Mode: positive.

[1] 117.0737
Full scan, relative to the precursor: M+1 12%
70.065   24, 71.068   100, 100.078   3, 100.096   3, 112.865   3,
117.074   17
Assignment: The ion is C5H10NO2+. What was isolated is the M+1 isotope of that ion. Observed at 797 s. CE 50.

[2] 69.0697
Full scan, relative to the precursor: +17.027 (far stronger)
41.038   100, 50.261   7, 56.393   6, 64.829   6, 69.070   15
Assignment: The ion is C5H9+. A better scan would help confirm this. Observed at 799 s. CE 50.
Peak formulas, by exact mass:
- 41.038: C3H5+ (C2H4 lost)
- 69.070: C5H9+ precursor

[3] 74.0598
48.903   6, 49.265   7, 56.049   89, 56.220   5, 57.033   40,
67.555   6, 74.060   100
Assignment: Likely formula C3H7NO ([M+H]+, ion C3H8NO+). Observed at 798 s. CE 50.
Ranked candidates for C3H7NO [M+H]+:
- Aminoacetone, CC(=O)CN 0.15
- Propanamide, CCC(N)=O 0.09
- 2-aminoprop-2-en-1-ol, C=C(N)CO 0.08
- none of these 0.68
Peak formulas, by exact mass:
- 56.049: C3H6N+ (H2O lost)
- 57.033: C3H5O+ (NH3 lost)
- 74.060: C3H8NO+ precursor

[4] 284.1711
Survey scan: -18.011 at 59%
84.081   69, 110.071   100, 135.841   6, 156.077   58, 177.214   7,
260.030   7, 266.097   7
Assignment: Likely lysylhistidine, NCCCCC(N)C(=O)NC(Cc1cnc[nH]1)C(=O)O or a close isomer (C12H21N5O3, [M+H]+). Likely class: Carboxylic acids and derivatives. Observed at 798 s. CE 50.
Ranked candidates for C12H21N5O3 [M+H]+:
- lysylhistidine, NCCCCC(N)C(=O)NC(Cc1cnc[nH]1)C(=O)O 0.71
- none of these 0.29
Peak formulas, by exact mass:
- 84.081: C5H10N+
- 110.071: C5H8N3+
- 156.077: C6H10N3O2+

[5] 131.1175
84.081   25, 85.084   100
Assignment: Likely formula C6H14N2O ([M+H]+, ion C6H15N2O+). Much of the strong signal is not assigned to this ion. The spectrum may be mixed. Observed at 797 s. CE 50.

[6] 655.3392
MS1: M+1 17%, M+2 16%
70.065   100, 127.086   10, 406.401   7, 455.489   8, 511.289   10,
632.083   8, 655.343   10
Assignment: Low-mass fragments fit 127.086 C6H11N2O+, 70.065 C4H8N+. No confident formula. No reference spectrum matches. Observed at 799 s. CE 50.

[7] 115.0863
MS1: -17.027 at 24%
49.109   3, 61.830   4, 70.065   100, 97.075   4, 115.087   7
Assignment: The ion is C5H11N2O+. Likely class: Carboxylic acids and derivatives. Observed at 799 s. CE 50.
Ranked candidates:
- 3-aminopiperidin-2-one, NC1CCCNC1=O as [M+H]+ 0.27
- Ornithine, NCCCC(N)C(=O)O as [M+H-H2O]+ 0.27
- prolinamide, NC(=O)C1CCCN1 as [M+H]+ 0.07
- none of these 0.39
Peak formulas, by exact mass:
- 70.065: C4H8N+ (CH3NO lost)
- 97.075: C5H9N2+ (H2O lost)
- 115.087: C5H11N2O+ precursor

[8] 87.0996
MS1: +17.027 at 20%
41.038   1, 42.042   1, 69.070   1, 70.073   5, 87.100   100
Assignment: The ion is C5H12N+. What was isolated is the M+1 isotope of that ion. Observed at 797 s. CE 50.

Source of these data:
MS platform: Thermo Orbitrap Exploris 240
Run type: pooled QC
Run details: material: Bacterial cells
Title: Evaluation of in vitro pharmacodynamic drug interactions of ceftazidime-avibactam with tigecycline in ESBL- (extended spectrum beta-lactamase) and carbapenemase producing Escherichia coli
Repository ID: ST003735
